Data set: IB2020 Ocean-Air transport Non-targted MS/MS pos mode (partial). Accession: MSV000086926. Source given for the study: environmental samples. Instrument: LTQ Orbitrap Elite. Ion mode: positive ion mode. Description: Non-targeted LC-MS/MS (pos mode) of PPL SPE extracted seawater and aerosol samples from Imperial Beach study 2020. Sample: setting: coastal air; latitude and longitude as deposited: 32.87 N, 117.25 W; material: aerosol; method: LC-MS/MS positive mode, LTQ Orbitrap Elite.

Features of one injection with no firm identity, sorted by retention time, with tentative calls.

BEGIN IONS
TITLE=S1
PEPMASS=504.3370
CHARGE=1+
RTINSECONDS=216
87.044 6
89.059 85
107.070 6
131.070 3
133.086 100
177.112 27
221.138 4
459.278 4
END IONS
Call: [M+NH4]+ of C22H46O11; best candidate, uncertain: CCOCCOCCOCCOCCOCCOCCOCCOCCOCCOCCO. Likely class: Organooxygen compounds. (p = 0.64).
Chance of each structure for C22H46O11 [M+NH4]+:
CCOCCOCCOCCOCCOCCOCCOCCOCCOCCOCCO: 0.64
OCCOCCOCCOCCOCCCCOCCOCCOCCOCCOCCO: 0.03
something else: 0.33
Assigned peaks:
m/z 177.112 C8H17O4+
m/z 133.086 C6H13O3+
m/z 107.070 C4H11O3+
m/z 89.059 C4H9O2+
m/z 87.044 C4H7O2+

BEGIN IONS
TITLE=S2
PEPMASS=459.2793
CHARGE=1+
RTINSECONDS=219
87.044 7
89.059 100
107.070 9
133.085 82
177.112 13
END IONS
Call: Likely decaethylene glycol, OCCOCCOCCOCCOCCOCCOCCOCCOCCOCCO (C20H42O11, [M+H]+). (p = 0.70).
Chance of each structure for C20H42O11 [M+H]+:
decaethylene glycol, OCCOCCOCCOCCOCCOCCOCCOCCOCCOCCO: 0.70
something else: 0.30
Assigned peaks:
m/z 177.112 C8H17O4+
m/z 133.085 C6H13O3+
m/z 107.070 C4H11O3+
m/z 89.059 C4H9O2+
m/z 87.044 C4H7O2+

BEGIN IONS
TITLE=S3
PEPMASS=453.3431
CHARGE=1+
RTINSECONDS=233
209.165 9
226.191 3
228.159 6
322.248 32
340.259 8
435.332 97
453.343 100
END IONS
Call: [M+H]+ of C24H44N4O4; best candidate, uncertain: O=C1CCCCCNC(=O)CCCCCNC(=O)CCCCCNC(=O)CCCCCN1. Likely class: Lactams. (p = 0.64).
Chance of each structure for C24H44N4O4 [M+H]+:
O=C1CCCCCNC(=O)CCCCCNC(=O)CCCCCNC(=O)CCCCCN1: 0.64
something else: 0.36
Assigned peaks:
m/z 453.343 C24H45N4O4+ precursor
m/z 435.332 C24H43N4O3+ loss of H2O
m/z 340.259 C18H34N3O3+ loss of C6H11NO
m/z 322.248 C18H32N3O2+ loss of C6H13NO2
m/z 228.159 C12H22NO3+
m/z 209.165 C12H21N2O+

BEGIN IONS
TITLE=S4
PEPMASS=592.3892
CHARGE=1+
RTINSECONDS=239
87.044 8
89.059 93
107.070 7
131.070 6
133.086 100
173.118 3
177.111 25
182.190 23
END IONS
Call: Best ion formula, uncertain: C26H58NO13+. Likely class: Organooxygen compounds. (p = 0.90).
Assigned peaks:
m/z 182.190 C12H24N+
m/z 177.111 C8H17O4+
m/z 133.086 C6H13O3+
m/z 131.070 C6H11O3+
m/z 107.070 C4H11O3+
m/z 89.059 C4H9O2+
m/z 87.044 C4H7O2+

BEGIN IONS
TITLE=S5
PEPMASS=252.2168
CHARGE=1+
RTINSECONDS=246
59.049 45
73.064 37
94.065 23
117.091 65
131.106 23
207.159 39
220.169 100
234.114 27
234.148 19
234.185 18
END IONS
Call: Best ion formula, uncertain: C12H30NO4+. (p = 0.50).
Assigned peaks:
m/z 207.159 C10H23O4+ loss of C2H7N
m/z 131.106 C7H15O2+ loss of C5H15NO2
m/z 117.091 C6H13O2+ loss of C6H17NO2
m/z 73.064 C4H9O+ loss of C8H21NO3
m/z 59.049 C3H7O+ loss of C9H23NO3

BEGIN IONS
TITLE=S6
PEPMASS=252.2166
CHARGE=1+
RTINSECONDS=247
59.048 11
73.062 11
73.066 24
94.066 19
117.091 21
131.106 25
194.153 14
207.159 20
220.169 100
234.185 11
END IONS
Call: Best ion formula, uncertain: C12H30NO4+. This scan alone may not settle the call.

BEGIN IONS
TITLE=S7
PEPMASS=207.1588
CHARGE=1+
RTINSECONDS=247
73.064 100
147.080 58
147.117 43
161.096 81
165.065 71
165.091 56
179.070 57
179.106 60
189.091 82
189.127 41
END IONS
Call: Composition C10H23O4+; not identified further. This scan alone may not settle the call.

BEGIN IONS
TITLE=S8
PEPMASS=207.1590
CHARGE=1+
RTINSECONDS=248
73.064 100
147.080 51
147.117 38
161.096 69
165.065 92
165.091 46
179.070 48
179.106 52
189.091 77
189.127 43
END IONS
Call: Composition C10H23O4+; not identified further. This scan alone may not settle the call.

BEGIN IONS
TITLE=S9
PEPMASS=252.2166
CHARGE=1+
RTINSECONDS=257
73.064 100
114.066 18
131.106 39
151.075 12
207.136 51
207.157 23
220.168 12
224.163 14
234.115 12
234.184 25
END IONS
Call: Best ion formula, uncertain: C12H30NO4+. This scan alone may not settle the call.

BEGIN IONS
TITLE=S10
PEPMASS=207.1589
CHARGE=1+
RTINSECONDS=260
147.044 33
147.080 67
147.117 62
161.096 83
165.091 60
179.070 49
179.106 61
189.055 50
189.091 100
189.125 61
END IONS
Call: Composition C10H23O4+; not identified further. This scan alone may not settle the call.

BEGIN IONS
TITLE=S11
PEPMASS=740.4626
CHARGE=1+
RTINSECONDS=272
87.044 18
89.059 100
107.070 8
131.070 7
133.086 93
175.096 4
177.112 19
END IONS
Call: Likely HO-PEG16-OH, OCCOCCOCCOCCOCCOCCOCCOCCOCCOCCOCCOCCOCCOCCOCCOCCO (C32H66O17, [M+NH4]+). (p = 0.84).
Chance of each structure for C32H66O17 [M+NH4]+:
HO-PEG16-OH, OCCOCCOCCOCCOCCOCCOCCOCCOCCOCCOCCOCCOCCOCCOCCOCCO: 0.84
something else: 0.16
Assigned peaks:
m/z 177.112 C8H17O4+
m/z 133.086 C6H13O3+
m/z 131.070 C6H11O3+
m/z 107.070 C4H11O3+
m/z 89.059 C4H9O2+
m/z 87.044 C4H7O2+

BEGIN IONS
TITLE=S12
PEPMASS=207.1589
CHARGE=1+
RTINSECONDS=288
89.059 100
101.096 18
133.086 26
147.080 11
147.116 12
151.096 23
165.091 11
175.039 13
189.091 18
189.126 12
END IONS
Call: [M+H]+ of C10H22O4; best candidate, uncertain: Triethylene glycol monobutyl ether, CCCCOCCOCCOCCO. Likely class: Organooxygen compounds. (p = 0.64).
Chance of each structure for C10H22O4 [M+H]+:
Triethylene glycol monobutyl ether, CCCCOCCOCCOCCO: 0.64
something else: 0.36
Assigned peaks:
m/z 151.096 C6H15O4+ loss of C4H8
m/z 133.086 C6H13O3+ loss of C4H10O
m/z 101.096 C6H13O+ loss of C4H10O3
m/z 89.059 C4H9O2+ loss of C6H14O2

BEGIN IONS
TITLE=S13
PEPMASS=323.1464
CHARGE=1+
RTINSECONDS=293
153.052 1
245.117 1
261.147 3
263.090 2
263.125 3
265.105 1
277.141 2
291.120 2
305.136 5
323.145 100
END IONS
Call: Best ion formula, uncertain: C15H24NaO6+. (p = 0.80).
Assigned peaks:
m/z 323.145 C15H24NaO6+ precursor
m/z 305.136 C15H22NaO5+ loss of H2O
m/z 291.120 C14H20NaO5+ loss of CH4O
m/z 277.141 C14H22NaO4+ loss of CH2O2
m/z 263.125 C13H20NaO4+ loss of C2H4O2
m/z 261.147 C14H22NaO3+ loss of CH2O3
m/z 245.117 C15H17O3+ loss of H7NaO3
m/z 153.052 C6H10NaO3+ loss of C9H14O3

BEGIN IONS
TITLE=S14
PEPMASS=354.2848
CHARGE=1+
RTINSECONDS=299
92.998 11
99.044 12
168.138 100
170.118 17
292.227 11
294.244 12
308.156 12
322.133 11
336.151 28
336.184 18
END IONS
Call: Composition C17H40NO6+; not identified further. This scan alone may not settle the call.

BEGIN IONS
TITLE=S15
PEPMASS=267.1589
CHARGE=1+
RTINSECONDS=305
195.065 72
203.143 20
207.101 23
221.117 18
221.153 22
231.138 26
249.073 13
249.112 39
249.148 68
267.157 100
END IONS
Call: C15H23O4+; most likely C15H22O4 as [M+H]+. No structure assigned. (p = 0.78).
Chance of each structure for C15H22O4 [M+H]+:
CC1=COC2OC3(C)CCC4C(C)CCC1C24OO3: 0.21
Deoxyartemisinin, CC1CCC2C(C)C(=O)OC3OC4(C)CCC1C32O4: 0.03
something else: 0.76
Assigned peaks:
m/z 267.157 C15H23O4+ precursor
m/z 249.148 C15H21O3+ loss of H2O
m/z 231.138 C15H19O2+ loss of 2 H2O
m/z 221.153 C14H21O2+ loss of CH2O2
m/z 221.117 C13H17O3+ loss of C2H6O
m/z 207.101 C12H15O3+ loss of C3H8O
m/z 203.143 C14H19O+ loss of CH2O2 + H2O
m/z 195.065 C10H11O4+ loss of C5H12

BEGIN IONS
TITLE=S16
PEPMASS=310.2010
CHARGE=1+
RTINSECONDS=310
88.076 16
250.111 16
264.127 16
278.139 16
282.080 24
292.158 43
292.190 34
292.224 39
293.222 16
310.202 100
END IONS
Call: Best ion formula, uncertain: C17H28NO4+.

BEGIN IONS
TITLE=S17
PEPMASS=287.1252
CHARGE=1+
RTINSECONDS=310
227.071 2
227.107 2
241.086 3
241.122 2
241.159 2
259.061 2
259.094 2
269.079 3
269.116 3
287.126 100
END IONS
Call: Composition C15H20NaO4+; not identified further. This ion alone may not settle the call.

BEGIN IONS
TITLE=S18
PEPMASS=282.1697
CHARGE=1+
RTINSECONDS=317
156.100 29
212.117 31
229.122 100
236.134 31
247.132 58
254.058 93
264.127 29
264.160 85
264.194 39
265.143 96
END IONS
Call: Mass differences fit NH3 to 265.143, H2O to 264.160, H2O + NH3 to 247.132. No formula scored well. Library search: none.

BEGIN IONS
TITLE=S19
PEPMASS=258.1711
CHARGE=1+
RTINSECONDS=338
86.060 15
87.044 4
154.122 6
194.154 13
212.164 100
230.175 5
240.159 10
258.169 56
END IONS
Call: Fragments with one fitting formula: 154.122 C9H16NO+, 86.060 C4H8NO+. No formula scored well. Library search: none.

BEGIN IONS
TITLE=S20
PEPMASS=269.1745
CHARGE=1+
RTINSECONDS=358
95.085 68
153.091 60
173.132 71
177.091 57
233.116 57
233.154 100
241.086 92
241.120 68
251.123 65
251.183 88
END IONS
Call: C15H25O4+; most likely C15H24O4 as [M+H]+. No structure assigned.

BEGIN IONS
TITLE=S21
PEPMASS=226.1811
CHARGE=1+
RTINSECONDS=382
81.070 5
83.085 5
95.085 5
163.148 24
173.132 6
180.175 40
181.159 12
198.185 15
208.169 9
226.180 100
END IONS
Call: Mass differences fit H2O to 208.169, CO to 198.185, CH3NO to 181.159, CH2O2 to 180.175. Fragments with one fitting formula: 163.148 C12H19+, 95.085 C7H11+, 83.085 C6H11+, 81.070 C6H9+. No formula scored well. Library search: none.

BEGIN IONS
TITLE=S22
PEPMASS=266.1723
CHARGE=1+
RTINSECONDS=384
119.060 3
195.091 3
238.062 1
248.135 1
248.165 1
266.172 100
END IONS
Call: Composition C13H25NNaO3+; not identified further. This ion alone may not settle the call.

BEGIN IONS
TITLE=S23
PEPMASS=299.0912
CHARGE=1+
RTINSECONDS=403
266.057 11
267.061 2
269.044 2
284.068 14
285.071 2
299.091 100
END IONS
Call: [M+H]+ of C17H14O5; probably 5-hydroxy-6,7-dimethoxyflavone, COc1cc2oc(-c3ccccc3)cc(=O)c2c(O)c1OC or a near isomer. (p = 0.72).
Chance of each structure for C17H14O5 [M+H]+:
5-hydroxy-6,7-dimethoxyflavone, COc1cc2oc(-c3ccccc3)cc(=O)c2c(O)c1OC: 0.27
something else: 0.73
Assigned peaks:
m/z 299.091 C17H15O5+ precursor
m/z 284.068 C16H12O5+•
m/z 269.044 C15H9O5+ loss of C2H6
m/z 266.057 C16H10O4+•

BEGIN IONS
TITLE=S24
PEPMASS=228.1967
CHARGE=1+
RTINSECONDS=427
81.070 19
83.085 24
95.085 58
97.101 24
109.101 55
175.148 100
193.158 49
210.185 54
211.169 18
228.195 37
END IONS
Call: Fragments with one fitting formula: 109.101 C8H13+, 97.101 C7H13+, 95.085 C7H11+, 83.085 C6H11+, 81.070 C6H9+. No formula scored well. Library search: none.

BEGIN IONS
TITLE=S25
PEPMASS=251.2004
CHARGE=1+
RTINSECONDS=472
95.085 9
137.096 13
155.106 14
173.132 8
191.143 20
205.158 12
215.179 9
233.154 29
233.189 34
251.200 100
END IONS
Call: C16H27O2+; most likely C16H26O2 as [M+H]+. No structure assigned. (p = 0.81).
Assigned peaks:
m/z 251.200 C16H27O2+ precursor
m/z 233.189 C16H25O+ loss of H2O
m/z 215.179 C16H23+ loss of 2 H2O
m/z 205.158 C14H21O+ loss of C2H6O
m/z 191.143 C13H19O+ loss of C3H8O
m/z 173.132 C13H17+ loss of C3H10O2
m/z 155.106 C9H15O2+ loss of C7H12
m/z 137.096 C9H13O+ loss of C7H14O
m/z 95.085 C7H11+ loss of C9H16O2

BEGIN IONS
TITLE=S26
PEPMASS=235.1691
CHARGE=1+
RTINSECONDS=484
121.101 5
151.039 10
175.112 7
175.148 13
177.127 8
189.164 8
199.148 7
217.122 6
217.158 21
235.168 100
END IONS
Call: C15H23O2+; most likely C15H22O2 as [M+H]+. No structure assigned. (p = 0.70).
Assigned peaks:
m/z 235.168 C15H23O2+ precursor
m/z 217.158 C15H21O+ loss of H2O
m/z 199.148 C15H19+ loss of 2 H2O
m/z 189.164 C14H21+ loss of CH2O2
m/z 177.127 C12H17O+ loss of C3H6O
m/z 175.148 C13H19+ loss of C2H4O2
m/z 175.112 C12H15O+ loss of C3H8O
m/z 121.101 C9H13+ loss of C6H10O2

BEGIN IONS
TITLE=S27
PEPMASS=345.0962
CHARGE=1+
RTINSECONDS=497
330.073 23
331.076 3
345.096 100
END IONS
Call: [M+H]+ of C18H16O7; a weak lead is Eupatilin, COc1ccc(-c2cc(=O)c3c(O)c(OC)c(O)cc3o2)cc1OC or something close to it. (p = 0.57).
Assigned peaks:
m/z 345.096 C18H17O7+ precursor
m/z 330.073 C17H14O7+•

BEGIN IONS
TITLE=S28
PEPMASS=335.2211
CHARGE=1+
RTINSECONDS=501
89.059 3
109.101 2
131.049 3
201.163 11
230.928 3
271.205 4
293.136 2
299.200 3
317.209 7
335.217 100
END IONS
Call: Mass differences fit H2O to 317.209, 2 H2O to 299.200, CH2O2 + H2O to 271.205. Fragments with one fitting formula: 109.101 C8H13+, 89.059 C4H9O2+. No formula scored well. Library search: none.

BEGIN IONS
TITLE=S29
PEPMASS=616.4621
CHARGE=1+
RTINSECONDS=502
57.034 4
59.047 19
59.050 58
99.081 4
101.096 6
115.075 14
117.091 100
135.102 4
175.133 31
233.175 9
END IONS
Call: [M+NH4]+ of C30H62O11; best candidate, uncertain: PPG (10), CC(O)COC(C)COC(C)COC(C)COC(C)COC(C)COC(C)COC(C)COC(C)COC(C)CO. Likely class: Organooxygen compounds. (p = 0.65).
Chance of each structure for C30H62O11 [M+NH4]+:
PPG (10), CC(O)COC(C)COC(C)COC(C)COC(C)COC(C)COC(C)COC(C)COC(C)COC(C)CO: 0.65
CC(O)COC(C)COC(C)COC(C)COC(C)COCC(C)OCC(C)OCC(C)OCC(C)OCC(C)O: 0.07
something else: 0.28
Assigned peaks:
m/z 233.175 C12H25O4+
m/z 175.133 C9H19O3+
m/z 135.102 C6H15O3+
m/z 117.091 C6H13O2+
m/z 115.075 C6H11O2+
m/z 101.096 C6H13O+
m/z 99.081 C6H11O+
m/z 59.050 C3H7O+

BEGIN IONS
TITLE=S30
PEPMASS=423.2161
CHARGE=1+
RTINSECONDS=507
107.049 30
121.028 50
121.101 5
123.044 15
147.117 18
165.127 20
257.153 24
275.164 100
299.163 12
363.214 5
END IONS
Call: Best ion formula, uncertain: C26H31O5+. (p = 0.63).
Assigned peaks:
m/z 299.163 C19H23O3+ loss of C7H8O2
m/z 275.164 C17H23O3+ loss of C9H8O2
m/z 257.153 C17H21O2+ loss of C9H10O3
m/z 165.127 C11H17O+
m/z 147.117 C11H15+
m/z 123.044 C7H7O2+
m/z 121.101 C9H13+
m/z 121.028 C7H5O2+
m/z 107.049 C7H7O+
